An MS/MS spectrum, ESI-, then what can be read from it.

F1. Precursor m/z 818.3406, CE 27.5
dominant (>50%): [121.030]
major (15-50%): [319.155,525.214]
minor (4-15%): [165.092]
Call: Tentatively Taxcultine, CCCC(=O)NC(c1ccccc1)C(O)C(=O)OC1CC2(O)C(OC(=O)c3ccccc3)C3C4(OC(C)=O)COC4CC(O)C3(C)C(=O)C(OC(C)=O)C(=C1C)C2(C)C or a related isomer (C44H53NO14, [M-H]-). Class: Prenol lipids. Estimated probability 0.51.
Peak formulas, by exact mass: 525.214 C29H33O9-; 319.155 C18H23O5-; 165.092 C10H13O2-; 121.030 C7H5O2-
Possible structures for C44H53NO14 [M-H]- (probability): Taxcultine, CCCC(=O)NC(c1ccccc1)C(O)C(=O)OC1CC2(O)C(OC(=O)c3ccccc3)C3C4(OC(C)=O)COC4CC(O)C3(C)C(=O)C(OC(C)=O)C(=C1C)C2(C)C 0.42; CC(=O)OC1C(=O)C2(C)C(O)CC3OCC3(OC(C)=O)C2C(OC(=O)c2ccccc2)C2(O)CC(OC(=O)C(O)C(NC(=O)C(C)C)c3ccccc3)C(C)=C1C2(C)C 0.06; other 0.52

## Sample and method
Study organism: Taxus wallichiana var. chinensis
Acquired on: Q Exactive
Data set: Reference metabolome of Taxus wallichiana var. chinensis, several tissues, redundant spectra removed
